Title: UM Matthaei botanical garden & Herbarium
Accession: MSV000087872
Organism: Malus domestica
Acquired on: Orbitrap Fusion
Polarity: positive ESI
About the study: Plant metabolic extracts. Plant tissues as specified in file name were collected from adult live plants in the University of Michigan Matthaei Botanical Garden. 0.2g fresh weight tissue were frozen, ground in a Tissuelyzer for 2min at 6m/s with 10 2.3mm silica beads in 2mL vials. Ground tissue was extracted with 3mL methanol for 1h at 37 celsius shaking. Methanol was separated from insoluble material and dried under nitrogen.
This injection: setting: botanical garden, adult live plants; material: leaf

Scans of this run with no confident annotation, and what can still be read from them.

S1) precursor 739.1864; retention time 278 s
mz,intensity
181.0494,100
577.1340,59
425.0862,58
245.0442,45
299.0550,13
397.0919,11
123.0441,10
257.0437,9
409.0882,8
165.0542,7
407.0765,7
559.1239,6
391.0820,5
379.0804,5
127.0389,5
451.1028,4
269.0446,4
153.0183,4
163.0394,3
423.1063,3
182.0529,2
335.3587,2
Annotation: C36H35O17+; most likely C36H34O17 as [M+H]+. No structure assigned.
Annotated peaks: m/z 123.0441 C7H7O2+; m/z 127.0389 C6H7O3+; m/z 165.0542 C9H9O3+; m/z 181.0494 C9H9O4+; m/z 245.0442 C13H9O5+; m/z 257.0437 C14H9O5+; m/z 269.0446 C15H9O5+; m/z 299.0550 C16H11O6+; m/z 379.0804 C21H15O7+; m/z 391.0820 C22H15O7+; m/z 397.0919 C21H17O8+; m/z 407.0765 C22H15O8+; m/z 425.0862 C22H17O9+; m/z 451.1028 C24H19O9+; m/z 559.1239 C30H23O11+; m/z 577.1340 C30H25O12+

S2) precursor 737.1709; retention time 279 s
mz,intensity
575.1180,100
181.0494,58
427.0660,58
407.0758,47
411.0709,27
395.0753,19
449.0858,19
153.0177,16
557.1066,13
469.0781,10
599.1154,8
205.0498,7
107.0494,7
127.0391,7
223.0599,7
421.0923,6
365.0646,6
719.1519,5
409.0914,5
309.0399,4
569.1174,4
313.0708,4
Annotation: C36H33O17+; most likely C36H32O17 as [M+H]+. No structure assigned.
Annotated peaks: m/z 107.0494 C7H7O+; m/z 127.0391 C6H7O3+; m/z 153.0177 C7H5O4+; m/z 181.0494 C9H9O4+; m/z 205.0498 C11H9O4+; m/z 223.0599 C11H11O5+; m/z 309.0399 C17H9O6+; m/z 313.0708 C17H13O6+; m/z 365.0646 C20H13O7+; m/z 395.0753 C21H15O8+; m/z 407.0758 C22H15O8+; m/z 409.0914 C22H17O8+; m/z 411.0709 C21H15O9+; m/z 421.0923 C23H17O8+; m/z 427.0660 C21H15O10+; m/z 449.0858 C24H17O9+; m/z 469.0781 C23H17O11+; m/z 557.1066 C30H21O11+; m/z 569.1174 C24H25O16+; m/z 575.1180 C30H23O12+

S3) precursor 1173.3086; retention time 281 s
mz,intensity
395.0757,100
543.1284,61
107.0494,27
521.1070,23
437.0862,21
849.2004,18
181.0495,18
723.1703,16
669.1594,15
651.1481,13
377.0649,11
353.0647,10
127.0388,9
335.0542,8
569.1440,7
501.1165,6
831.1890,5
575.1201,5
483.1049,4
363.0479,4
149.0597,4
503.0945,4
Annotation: Ion formula probably C57H57O27+. A better scan would help confirm this.
Annotated peaks: m/z 107.0494 C7H7O+; m/z 127.0388 C6H7O3+; m/z 181.0495 C9H9O4+; m/z 335.0542 C19H11O6+; m/z 353.0647 C19H13O7+; m/z 377.0649 C21H13O7+; m/z 395.0757 C21H15O8+; m/z 437.0862 C23H17O9+; m/z 501.1165 C28H21O9+; m/z 831.1890 C45H35O16+; m/z 849.2004 C45H37O17+

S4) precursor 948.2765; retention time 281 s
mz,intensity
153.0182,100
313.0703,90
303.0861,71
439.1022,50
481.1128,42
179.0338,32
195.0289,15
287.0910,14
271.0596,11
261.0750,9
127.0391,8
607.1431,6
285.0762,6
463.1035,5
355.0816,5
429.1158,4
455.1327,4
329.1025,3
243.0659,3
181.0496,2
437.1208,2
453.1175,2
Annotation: Ion formula probably C43H50NO23+. This ion alone may not settle the call.
Annotated peaks: m/z 127.0391 C6H7O3+; m/z 153.0182 C7H5O4+; m/z 179.0338 C9H7O4+; m/z 195.0289 C9H7O5+; m/z 261.0750 C14H13O5+; m/z 271.0596 C15H11O5+; m/z 285.0762 C16H13O5+; m/z 287.0910 C16H15O5+; m/z 303.0861 C16H15O6+; m/z 313.0703 C17H13O6+; m/z 355.0816 C19H15O7+; m/z 439.1022 C23H19O9+; m/z 463.1035 C25H19O9+; m/z 481.1128 C25H21O10+; m/z 607.1431 C31H27O13+

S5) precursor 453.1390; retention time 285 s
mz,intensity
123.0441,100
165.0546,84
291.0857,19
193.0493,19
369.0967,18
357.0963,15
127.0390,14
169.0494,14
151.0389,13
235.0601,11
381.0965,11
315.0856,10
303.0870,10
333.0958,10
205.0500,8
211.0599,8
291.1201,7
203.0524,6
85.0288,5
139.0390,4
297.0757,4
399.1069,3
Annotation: Likely Aspalathin, O=C(CCc1ccc(O)c(O)c1)c1c(O)cc(O)c(C2OC(CO)C(O)C(O)C2O)c1O or a close isomer (C21H24O11, [M+H]+).
Possible structures for C21H24O11 [M+H]+ (probability): Aspalathin, O=C(CCc1ccc(O)c(O)c1)c1c(O)cc(O)c(C2OC(CO)C(O)C(O)C2O)c1O (0.22); none of these (0.78)
Annotated peaks: m/z 85.0288 C4H5O2+; m/z 123.0441 C7H7O2+; m/z 127.0390 C6H7O3+; m/z 151.0389 C8H7O3+; m/z 165.0546 C9H9O3+; m/z 169.0494 C8H9O4+; m/z 193.0493 C10H9O4+; m/z 205.0500 C11H9O4+; m/z 211.0599 C10H11O5+; m/z 235.0601 C12H11O5+; m/z 291.0857 C15H15O6+; m/z 303.0870 C16H15O6+; m/z 315.0856 C17H15O6+; m/z 333.0958 C17H17O7+; m/z 357.0963 C19H17O7+ loss of C2H8O4; m/z 369.0967 C20H17O7+ loss of CH8O4; m/z 381.0965 C21H17O7+ loss of H8O4

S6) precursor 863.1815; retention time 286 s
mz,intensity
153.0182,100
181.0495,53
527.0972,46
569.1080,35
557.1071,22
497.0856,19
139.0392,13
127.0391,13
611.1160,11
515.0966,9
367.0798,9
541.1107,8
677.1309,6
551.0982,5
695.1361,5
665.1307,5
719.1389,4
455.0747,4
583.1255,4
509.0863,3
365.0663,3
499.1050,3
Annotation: Ion formula probably C45H35O18+.
Annotated peaks: m/z 127.0391 C6H7O3+; m/z 139.0392 C7H7O3+; m/z 153.0182 C7H5O4+; m/z 181.0495 C9H9O4+; m/z 367.0798 C20H15O7+; m/z 455.0747 C26H15O8+; m/z 497.0856 C28H17O9+; m/z 515.0966 C28H19O10+; m/z 527.0972 C29H19O10+; m/z 551.0982 C31H19O10+; m/z 557.1071 C30H21O11+; m/z 569.1080 C31H21O11+; m/z 583.1255 C32H23O11+; m/z 611.1160 C33H23O12+; m/z 665.1307 C36H25O13+; m/z 677.1309 C37H25O13+; m/z 695.1361 C44H23O9+; m/z 719.1389 C39H27O14+

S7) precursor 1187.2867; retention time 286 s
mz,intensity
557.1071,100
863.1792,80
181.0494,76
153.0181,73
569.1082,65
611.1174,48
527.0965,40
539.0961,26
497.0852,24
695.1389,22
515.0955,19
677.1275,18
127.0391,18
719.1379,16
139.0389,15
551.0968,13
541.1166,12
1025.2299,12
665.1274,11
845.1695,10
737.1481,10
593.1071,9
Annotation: Ion formula probably C57H55O28+.
Annotated peaks: m/z 127.0391 C6H7O3+; m/z 139.0389 C7H7O3+; m/z 153.0181 C7H5O4+; m/z 181.0494 C9H9O4+; m/z 497.0852 C28H17O9+; m/z 515.0955 C28H19O10+; m/z 845.1695 C45H33O17+; m/z 863.1792 C45H35O18+

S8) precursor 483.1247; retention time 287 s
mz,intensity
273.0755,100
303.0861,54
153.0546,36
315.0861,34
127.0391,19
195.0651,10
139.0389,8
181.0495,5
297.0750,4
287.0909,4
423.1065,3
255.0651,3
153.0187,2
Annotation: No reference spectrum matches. Tentative formulas, best first: C18H28O13P+, score 0.21; C23H24NaO10+, score 0.17.

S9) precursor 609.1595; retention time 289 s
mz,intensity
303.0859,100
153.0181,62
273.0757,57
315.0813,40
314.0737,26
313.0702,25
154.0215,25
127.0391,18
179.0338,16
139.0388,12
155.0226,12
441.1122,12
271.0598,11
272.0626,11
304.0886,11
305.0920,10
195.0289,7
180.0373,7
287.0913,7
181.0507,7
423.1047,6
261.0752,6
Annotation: C31H29O13+; most likely C31H28O13 as [M+H]+. No structure assigned.
Annotated peaks: m/z 127.0391 C6H7O3+; m/z 139.0388 C7H7O3+; m/z 153.0181 C7H5O4+; m/z 179.0338 C9H7O4+; m/z 181.0507 C9H9O4+; m/z 195.0289 C9H7O5+; m/z 261.0752 C14H13O5+; m/z 271.0598 C15H11O5+; m/z 273.0757 C15H13O5+; m/z 287.0913 C16H15O5+; m/z 303.0859 C16H15O6+; m/z 313.0702 C17H13O6+; m/z 441.1122 C30H17O4+

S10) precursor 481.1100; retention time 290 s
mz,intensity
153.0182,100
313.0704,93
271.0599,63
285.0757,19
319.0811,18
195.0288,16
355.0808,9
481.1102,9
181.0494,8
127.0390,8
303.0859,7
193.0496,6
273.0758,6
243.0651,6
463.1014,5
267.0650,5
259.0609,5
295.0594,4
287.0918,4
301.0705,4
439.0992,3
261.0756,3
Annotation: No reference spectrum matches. Tentative formulas, best first: C23H22NaO10+, score 0.51; C20H21N2O12+, score 0.21. If right, neutral C23H22O10, [M+Na]+. Under C23H22NaO10+: fragment formulas: 463.1014 C23H20NaO9+, 319.0811 C16H15O7+, 313.0704 C17H13O6+, 303.0859 C16H15O6+, 285.0757 C16H13O5+, 273.0758 C15H13O5+, 271.0599 C15H11O5+, 267.0650 C16H11O4+, 259.0609 C14H11O5+, 243.0651 C14H11O4+, 195.0288 C9H7O5+, 193.0496 C10H9O4+, 181.0494 C9H9O4+, 153.0182 C7H5O4+, 127.0390 C6H7O3+.

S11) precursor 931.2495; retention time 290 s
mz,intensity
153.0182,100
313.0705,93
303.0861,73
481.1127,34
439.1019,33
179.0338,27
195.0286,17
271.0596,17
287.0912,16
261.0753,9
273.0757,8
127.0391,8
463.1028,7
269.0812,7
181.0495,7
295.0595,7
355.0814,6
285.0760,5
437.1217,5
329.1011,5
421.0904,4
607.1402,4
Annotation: Ion formula probably C43H47O23+.
Annotated peaks: m/z 127.0391 C6H7O3+; m/z 153.0182 C7H5O4+; m/z 179.0338 C9H7O4+; m/z 181.0495 C9H9O4+; m/z 195.0286 C9H7O5+; m/z 261.0753 C14H13O5+; m/z 269.0812 C16H13O4+; m/z 271.0596 C15H11O5+; m/z 273.0757 C15H13O5+; m/z 285.0760 C16H13O5+; m/z 287.0912 C16H15O5+; m/z 295.0595 C17H11O5+; m/z 303.0861 C16H15O6+; m/z 313.0705 C17H13O6+; m/z 329.1011 C18H17O6+; m/z 355.0814 C19H15O7+; m/z 421.0904 C23H17O8+; m/z 437.1217 C24H21O8+; m/z 439.1019 C23H19O9+; m/z 463.1028 C25H19O9+; m/z 481.1127 C25H21O10+

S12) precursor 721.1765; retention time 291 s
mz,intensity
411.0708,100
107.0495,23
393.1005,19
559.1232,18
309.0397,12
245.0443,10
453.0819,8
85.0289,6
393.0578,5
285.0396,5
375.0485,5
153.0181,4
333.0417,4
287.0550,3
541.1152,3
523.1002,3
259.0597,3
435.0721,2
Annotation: C36H33O16+; most likely C36H32O16 as [M+H]+. No structure assigned.
Annotated peaks: m/z 85.0289 C4H5O2+; m/z 107.0495 C7H7O+; m/z 153.0181 C7H5O4+; m/z 245.0443 C13H9O5+; m/z 285.0396 C15H9O6+; m/z 309.0397 C17H9O6+; m/z 375.0485 C21H11O7+; m/z 411.0708 C21H15O9+; m/z 453.0819 C23H17O10+; m/z 559.1232 C30H23O11+

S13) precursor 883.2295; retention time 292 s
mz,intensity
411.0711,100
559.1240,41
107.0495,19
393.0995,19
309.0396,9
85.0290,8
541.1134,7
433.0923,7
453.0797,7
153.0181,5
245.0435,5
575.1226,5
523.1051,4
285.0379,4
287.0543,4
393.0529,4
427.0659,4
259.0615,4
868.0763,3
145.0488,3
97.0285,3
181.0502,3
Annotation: Ion formula probably C42H43O21+.
Annotated peaks: m/z 85.0290 C4H5O2+; m/z 107.0495 C7H7O+; m/z 153.0181 C7H5O4+; m/z 245.0435 C13H9O5+; m/z 309.0396 C17H9O6+; m/z 411.0711 C21H15O9+; m/z 433.0923 C24H17O8+; m/z 523.1051 C30H19O9+; m/z 541.1134 C30H21O10+; m/z 559.1240 C30H23O11+; m/z 575.1226 C23H27O17+

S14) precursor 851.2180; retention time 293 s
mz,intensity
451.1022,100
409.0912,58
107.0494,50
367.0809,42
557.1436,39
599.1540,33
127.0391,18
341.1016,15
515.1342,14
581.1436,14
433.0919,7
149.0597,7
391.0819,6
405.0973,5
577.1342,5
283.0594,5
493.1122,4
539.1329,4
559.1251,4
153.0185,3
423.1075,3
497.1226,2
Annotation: Ion formula probably C45H39O17+.
Annotated peaks: m/z 107.0494 C7H7O+; m/z 127.0391 C6H7O3+; m/z 149.0597 C9H9O2+; m/z 283.0594 C16H11O5+; m/z 341.1016 C19H17O6+; m/z 367.0809 C20H15O7+; m/z 391.0819 C22H15O7+; m/z 405.0973 C23H17O7+; m/z 409.0912 C22H17O8+; m/z 433.0919 C24H17O8+; m/z 451.1022 C24H19O9+; m/z 515.1342 C29H23O9+; m/z 557.1436 C31H25O10+; m/z 577.1342 C30H25O12+; m/z 581.1436 C33H25O10+; m/z 599.1540 C33H27O11+

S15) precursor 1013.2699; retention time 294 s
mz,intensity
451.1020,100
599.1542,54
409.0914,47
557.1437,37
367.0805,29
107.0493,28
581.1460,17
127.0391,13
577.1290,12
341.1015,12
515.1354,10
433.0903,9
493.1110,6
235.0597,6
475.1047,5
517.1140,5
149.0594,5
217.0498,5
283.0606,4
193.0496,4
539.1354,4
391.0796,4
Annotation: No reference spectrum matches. No confident formula. Fragments with one fitting formula: 127.0391 C6H7O3+, 107.0493 C7H7O+.

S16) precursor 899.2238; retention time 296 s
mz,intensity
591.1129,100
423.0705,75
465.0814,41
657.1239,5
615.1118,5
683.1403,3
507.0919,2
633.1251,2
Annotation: Ion formula probably C42H43O22+.
Annotated peaks: m/z 423.0705 C22H15O9+; m/z 465.0814 C24H17O10+; m/z 591.1129 C30H23O13+; m/z 615.1118 C32H23O13+; m/z 657.1239 C34H25O14+

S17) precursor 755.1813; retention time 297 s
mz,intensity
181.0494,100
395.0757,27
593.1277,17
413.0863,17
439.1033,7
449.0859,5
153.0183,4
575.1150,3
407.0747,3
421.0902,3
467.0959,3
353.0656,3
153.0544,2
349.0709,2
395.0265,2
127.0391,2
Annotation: C36H35O18+; most likely C36H34O18 as [M+H]+. No structure assigned.
Annotated peaks: m/z 181.0494 C9H9O4+; m/z 395.0757 C21H15O8+; m/z 413.0863 C21H17O9+; m/z 439.1033 C23H19O9+; m/z 449.0859 C24H17O9+; m/z 593.1277 C30H25O13+

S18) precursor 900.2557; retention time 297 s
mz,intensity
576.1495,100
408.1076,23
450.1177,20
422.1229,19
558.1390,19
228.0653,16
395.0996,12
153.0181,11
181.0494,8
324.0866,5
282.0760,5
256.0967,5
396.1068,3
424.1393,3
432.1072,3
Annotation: C42H46NO21+; most likely C42H45NO21 as [M+H]+. No structure assigned.
Annotated peaks: m/z 153.0181 C7H5O4+; m/z 181.0494 C9H9O4+; m/z 228.0653 C13H10NO3+; m/z 256.0967 C15H14NO3+; m/z 282.0760 C16H12NO4+; m/z 324.0866 C18H14NO5+; m/z 408.1076 C22H18NO7+; m/z 422.1229 C23H20NO7+; m/z 450.1177 C24H20NO8+; m/z 558.1390 C30H24NO10+; m/z 576.1495 C30H26NO11+

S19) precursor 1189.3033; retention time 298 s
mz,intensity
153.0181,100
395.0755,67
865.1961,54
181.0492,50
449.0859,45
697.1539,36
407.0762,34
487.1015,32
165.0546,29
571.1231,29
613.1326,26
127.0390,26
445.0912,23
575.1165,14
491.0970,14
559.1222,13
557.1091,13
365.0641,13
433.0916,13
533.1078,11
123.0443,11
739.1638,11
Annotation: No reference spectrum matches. No confident formula. Mass differences fit C12H20O10 to 865.1961. Fragments with one fitting formula: 123.0443 C7H7O2+.

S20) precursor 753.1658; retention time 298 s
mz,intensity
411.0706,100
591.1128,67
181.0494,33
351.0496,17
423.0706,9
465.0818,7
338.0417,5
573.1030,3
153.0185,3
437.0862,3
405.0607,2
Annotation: Ion formula probably C36H33O18+.
Annotated peaks: m/z 181.0494 C9H9O4+; m/z 351.0496 C19H11O7+; m/z 411.0706 C21H15O9+; m/z 423.0706 C22H15O9+; m/z 465.0818 C24H17O10+; m/z 591.1128 C30H23O13+

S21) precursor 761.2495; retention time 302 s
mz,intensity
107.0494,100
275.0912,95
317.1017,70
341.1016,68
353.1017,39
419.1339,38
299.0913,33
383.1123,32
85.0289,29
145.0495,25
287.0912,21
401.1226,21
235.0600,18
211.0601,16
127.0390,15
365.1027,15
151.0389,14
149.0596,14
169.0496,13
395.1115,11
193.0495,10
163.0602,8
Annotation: C33H45O20+; most likely C33H44O20 as [M+H]+. No structure assigned.
Annotated peaks: m/z 85.0289 C4H5O2+; m/z 107.0494 C7H7O+; m/z 127.0390 C6H7O3+; m/z 145.0495 C6H9O4+; m/z 149.0596 C9H9O2+; m/z 151.0389 C8H7O3+; m/z 163.0602 C6H11O5+; m/z 169.0496 C8H9O4+; m/z 193.0495 C10H9O4+; m/z 211.0601 C10H11O5+; m/z 235.0600 C12H11O5+; m/z 275.0912 C15H15O5+; m/z 287.0912 C16H15O5+; m/z 299.0913 C17H15O5+; m/z 317.1017 C17H17O6+; m/z 341.1016 C19H17O6+; m/z 353.1017 C20H17O6+; m/z 365.1027 C21H17O6+; m/z 383.1123 C21H19O7+; m/z 395.1115 C22H19O7+; m/z 401.1226 C21H21O8+; m/z 419.1339 C21H23O9+

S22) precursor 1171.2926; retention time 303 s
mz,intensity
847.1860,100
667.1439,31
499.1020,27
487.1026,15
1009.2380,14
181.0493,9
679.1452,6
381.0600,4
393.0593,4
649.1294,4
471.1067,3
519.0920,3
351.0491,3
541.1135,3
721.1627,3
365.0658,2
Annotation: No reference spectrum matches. No confident formula. Mass differences fit C6H10O5 to 1009.2380, C12H20O10 to 847.1860.
